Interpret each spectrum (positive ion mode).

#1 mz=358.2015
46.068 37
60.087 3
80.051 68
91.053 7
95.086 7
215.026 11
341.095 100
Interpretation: Best ion formula, uncertain: C21H28NO4+. Some main peaks are unassigned, so the spectrum may be mixed. Observed at 11.1 min.

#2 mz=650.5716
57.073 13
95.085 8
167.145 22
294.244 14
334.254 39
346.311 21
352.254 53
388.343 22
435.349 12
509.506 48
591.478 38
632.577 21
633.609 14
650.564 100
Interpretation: By mass alone: 167.145 C11H19O+. No confident formula. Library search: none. Observed at 11.2 min.

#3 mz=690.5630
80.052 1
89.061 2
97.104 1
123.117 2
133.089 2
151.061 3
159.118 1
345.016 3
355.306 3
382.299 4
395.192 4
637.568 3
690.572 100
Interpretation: By mass alone: 159.118 C12H15+, 123.117 C9H15+, 89.061 C4H9O2+. Commonly read as 89.061 (polyethylene glycol unit), though other structures fit. No confident formula. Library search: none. Observed at 11.2 min.

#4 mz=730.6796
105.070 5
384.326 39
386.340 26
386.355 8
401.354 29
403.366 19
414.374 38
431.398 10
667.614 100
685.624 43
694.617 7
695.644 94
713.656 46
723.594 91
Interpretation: Precursor loses NH3 to 713.656, H2O + NH3 to 695.644, C2H7N to 685.624. No confident formula. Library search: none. Observed at 11.0 min.

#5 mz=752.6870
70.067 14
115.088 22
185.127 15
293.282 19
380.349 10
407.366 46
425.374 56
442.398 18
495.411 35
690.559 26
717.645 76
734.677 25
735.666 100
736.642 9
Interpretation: Best ion formula, uncertain: C50H90NO3+. A better scan would help confirm this. Observed at 11.2 min.

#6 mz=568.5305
111.116 2
252.268 5 C17H34N+
264.270 26 C18H34N+
266.284 12 C18H36N+
278.285 56 C19H36N+
284.291 2
296.292 7
326.270 6 C19H36NO3+
504.514 5 C34H66NO+ loss of CH2O2 + H2O
520.513 11 C34H66NO2+ loss of CH4O2
532.508 32 C35H66NO2+ loss of 2 H2O
550.514 100
551.492 2
568.533 23 C35H70NO4+ (precursor)
Interpretation: Composition C35H70NO4+; not identified further. Observed at 11.2 min.

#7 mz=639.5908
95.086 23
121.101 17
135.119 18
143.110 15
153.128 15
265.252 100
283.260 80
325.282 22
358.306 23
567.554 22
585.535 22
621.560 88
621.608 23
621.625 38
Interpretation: Best ion formula, uncertain: C40H79O5+. Observed at 11.2 min.

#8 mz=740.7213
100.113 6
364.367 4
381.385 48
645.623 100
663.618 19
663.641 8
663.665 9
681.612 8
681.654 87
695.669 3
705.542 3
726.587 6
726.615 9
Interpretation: Precursor loses C3H9N to 681.654. By mass alone: 100.113 C6H14N+. No confident formula. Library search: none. Observed at 11.1 min.

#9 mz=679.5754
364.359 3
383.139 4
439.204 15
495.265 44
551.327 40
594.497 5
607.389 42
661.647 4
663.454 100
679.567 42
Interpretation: Best ion formula, uncertain: C42H76N2NaO3+. This ion alone may not settle the call. Some main peaks are unassigned, so the spectrum may be mixed. Observed at 11.0 min.

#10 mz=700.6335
105.070 4
145.098 4
337.288 4
355.303 8 C25H39O+
367.298 4
384.327 57
384.385 3
386.340 16
401.354 37 C26H45N2O+
664.589 3
665.598 100 C44H77N2O2+ loss of H2O + NH3
682.619 10
683.595 18
683.615 5 C44H79N2O3+ loss of NH3
Interpretation: Best ion formula, uncertain: C44H82N3O3+. Observed at 11.1 min.

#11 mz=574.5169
71.091 7
95.089 12
97.104 12
100.113 16 C6H14N+
147.112 5
308.294 21 C20H38NO+
556.512 38 C37H66NO2+ loss of H2O
574.520 100 C37H68NO3+ (precursor)
Interpretation: Best ion formula, uncertain: C37H68NO3+. A better scan would help confirm this. Observed at 11.2 min.

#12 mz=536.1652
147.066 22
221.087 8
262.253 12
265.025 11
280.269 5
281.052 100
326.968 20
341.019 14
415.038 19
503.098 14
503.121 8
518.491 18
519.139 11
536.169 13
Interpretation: Likely siloxane background ion. Observed at 11.0 min.

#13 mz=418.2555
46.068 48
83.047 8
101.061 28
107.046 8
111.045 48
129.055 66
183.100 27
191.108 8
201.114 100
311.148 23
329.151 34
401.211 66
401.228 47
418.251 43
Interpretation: Precursor loses NH3 to 401.228. By mass alone: 101.061 C5H9O2+. No confident formula. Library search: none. Observed at 11.0 min.

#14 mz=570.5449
254.283 3
266.282 11
284.295 16 C18H38NO+
286.275 8 C17H36NO2+
534.525 10 C35H68NO2+ loss of 2 H2O
535.463 2
552.534 100 C35H70NO3+ loss of H2O
570.548 47 C35H72NO4+ (precursor)
Interpretation: Tentatively the lipid Cer 35:0;O3 (C35H71NO4, [M+H]+). Observed at 11.0 min.

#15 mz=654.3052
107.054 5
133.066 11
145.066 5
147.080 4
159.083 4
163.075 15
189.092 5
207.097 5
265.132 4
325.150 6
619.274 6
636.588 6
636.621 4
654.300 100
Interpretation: Precursor loses H2O + NH3 to 619.274. No confident formula. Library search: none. Observed at 11.1 min.

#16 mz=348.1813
91.054 11 C7H7+
105.070 37 C8H9+
107.049 37 C7H7O+
119.085 4 C9H11+
121.064 29 C8H9O+
133.066 100 C9H9O+
135.079 5
145.064 9
147.080 5 C10H11O+
163.075 33 C10H11O2+
181.089 14
207.105 7
210.072 7
348.183 8 C19H26NO5+ (precursor)
Interpretation: Ion C19H26NO5+, likely [M+NH4]+ of C19H22O5; structure open. Observed at 11.1 min.
Structure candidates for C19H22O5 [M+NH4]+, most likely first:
- OCC(O)COc1ccc(Cc2ccc(OCC3CO3)cc2)cc1 18%
- OCC(O)COc1ccccc1Cc1ccccc1OCC1CO1 6%
- OCC(O)COc1ccccc1Cc1ccc(OCC2CO2)cc1 5%
- other 71%

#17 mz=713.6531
105.070 5 C8H9+
355.299 2
384.322 26
401.349 19
414.376 43 C28H48NO+
431.401 15 C28H51N2O+
497.282 3
647.641 7
695.644 100 C46H83N2O2+ loss of H2O
696.651 4
713.652 25 C46H85N2O3+ (precursor)
Interpretation: Best ion formula, uncertain: C46H85N2O3+. Observed at 11.0 min.

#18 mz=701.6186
105.072 3
117.071 3
131.086 3
355.302 8 C25H39O+
367.303 3
384.328 54 C26H42NO+
401.355 45 C26H45N2O+
665.597 100 C44H77N2O2+ loss of 2 H2O
665.663 3
666.599 19
683.609 23 C44H79N2O3+ loss of H2O
701.618 33 C44H81N2O4+ (precursor)
Interpretation: [M+H]+ of C44H80N2O4; a weak lead is CCCCCCC(O)CCCCCCCCCCC(=O)NCc1cccc(CNC(=O)CCCCCCCCCCC(O)CCCCCC)c1 or something close to it. Likely class: Fatty Acyls. Observed at 11.0 min.
Structure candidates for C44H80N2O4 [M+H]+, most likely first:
- CCCCCCC(O)CCCCCCCCCCC(=O)NCc1cccc(CNC(=O)CCCCCCCCCCC(O)CCCCCC)c1 55%
- CCCCCCC(O)CCCCCCCCCCC(=O)NCc1ccc(CNC(=O)CCCCCCCCCCC(O)CCCCCC)cc1 5%
- other 40%

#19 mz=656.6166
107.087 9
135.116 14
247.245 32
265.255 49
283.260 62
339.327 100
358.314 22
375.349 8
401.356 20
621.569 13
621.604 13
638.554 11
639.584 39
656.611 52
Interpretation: By mass alone: 107.087 C8H11+. No confident formula. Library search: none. Observed at 11.2 min.

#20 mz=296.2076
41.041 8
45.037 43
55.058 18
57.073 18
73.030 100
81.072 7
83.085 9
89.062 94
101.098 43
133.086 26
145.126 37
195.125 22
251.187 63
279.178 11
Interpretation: Precursor loses CH3NO to 251.187. By mass alone: 83.085 C6H11+. No confident formula. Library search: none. Observed at 11.0 min.

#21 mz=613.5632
105.069 14 C8H9+
105.074 3
109.108 5
133.061 10
163.076 6 C10H11O2+
195.030 7
269.001 8
355.071 14
357.068 24
358.311 100 C24H40NO+
375.335 59 C24H43N2O+
613.569 97 C40H73N2O2+ (precursor)
Interpretation: Best ion formula, uncertain: C40H73N2O2+. This ion alone may not settle the call. Observed at 11.2 min.

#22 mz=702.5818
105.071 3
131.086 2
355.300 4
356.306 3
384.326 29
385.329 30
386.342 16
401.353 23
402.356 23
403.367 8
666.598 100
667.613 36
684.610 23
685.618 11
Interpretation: Composition C42H81KNO4+; not identified further. This ion alone may not settle the call. Some main peaks are unassigned, so the spectrum may be mixed. Observed at 11.0 min.

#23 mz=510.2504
105.070 28 C8H9+
107.051 64
119.050 14 C8H7O+
121.061 13
133.066 95 C9H9O+
145.065 46 C10H9O+
147.083 19
159.080 22 C11H11O+
163.077 100 C10H11O2+
181.080 41
195.076 17
219.106 15
325.143 31 C20H21O4+
493.216 18
Interpretation: Ion C29H36NO7+, likely [M+NH4]+ of C29H32O7; structure open. Observed at 11.1 min.

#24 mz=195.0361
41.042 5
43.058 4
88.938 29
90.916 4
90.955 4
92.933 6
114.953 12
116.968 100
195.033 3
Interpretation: Likely inorganic or metal-containing ion. Observed at 11.1 min.

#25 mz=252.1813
45.036 24
55.057 8
57.072 8
73.029 100 C3H5O2+
83.090 2
89.061 19 C4H9O2+
92.059 3
101.096 5 C6H13O+
120.083 5
133.084 4
150.059 3
151.100 4
207.158 21 C10H23O4+ loss of CH3NO
235.160 5
Interpretation: [M+NH4]+ of C11H22O5; best candidate, uncertain: 2-[2-(2-butoxyethoxy)ethoxy]ethyl formate, CCCCOCCOCCOCCOC=O. Likely class: Carboxylic acids and derivatives. Observed at 11.1 min.
Structure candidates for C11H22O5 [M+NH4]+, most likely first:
- 2-[2-(2-butoxyethoxy)ethoxy]ethyl formate, CCCCOCCOCCOCCOC=O 52%
- other 48%

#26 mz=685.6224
105.071 5 C8H9+
355.302 3
367.298 2
384.327 29 C26H42NO+
386.342 48 C26H44NO+
401.353 20 C26H45N2O+
403.367 18 C26H47N2O+
667.612 100 C44H79N2O2+ loss of H2O
668.618 3
685.619 27 C44H81N2O3+ (precursor)
Interpretation: Ion C44H81N2O3+, likely [M+H]+ of C44H80N2O3; structure open. Likely class: Fatty Acyls. Observed at 11.1 min.
Structure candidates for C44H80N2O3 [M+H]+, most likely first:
- CCCCCCCCCCCCCCCCCC(=O)NCc1cccc(CNC(=O)CCCCCCCCCCC(O)CCCCCC)c1 12%
- CCCCCCCCCCCCCCCCCC(=O)NCc1cccc(CNC(=O)CCCCCCCCCCCCCCCCCO)c1 (in silico) 3%
- other 85%

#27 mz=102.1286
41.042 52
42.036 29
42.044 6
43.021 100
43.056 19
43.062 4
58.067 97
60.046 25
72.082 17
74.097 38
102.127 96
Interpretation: Ion C6H16N+, likely [M+H]+ of C6H15N; structure open. Observed at 11.1 min.

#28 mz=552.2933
105.071 31 C8H9+
107.049 46 C7H7O+
121.065 25 C8H9O+
131.050 15 C9H7O+
133.066 64 C9H9O+
145.067 40 C10H9O+
147.083 34
163.076 100 C10H11O2+
223.133 18 C13H19O3+
249.088 18
251.105 23
280.262 20 C18H34NO+
534.525 33
552.300 25 C32H42NO7+ (precursor)
Interpretation: Best ion formula, uncertain: C32H42NO7+. A better scan would help confirm this. Observed at 11.1 min.

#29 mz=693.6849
100.113 6 C6H14N+
364.356 4
381.386 24 C24H49N2O+
383.136 3
394.411 4
411.431 23 C26H55N2O+
423.360 10
439.214 3
495.269 3
664.451 3
675.675 100 C44H87N2O2+ loss of H2O
679.535 3
679.571 3
693.683 57 C44H89N2O3+ (precursor)
Interpretation: Best ion formula, uncertain: C44H89N2O3+. Observed at 11.0 min.

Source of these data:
Source given for the study: unidentified soil organisms
Acquired on: TripleTOF 5600
This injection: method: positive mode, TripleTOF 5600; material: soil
Data set: Nitrogen deposition soil samples
Accession: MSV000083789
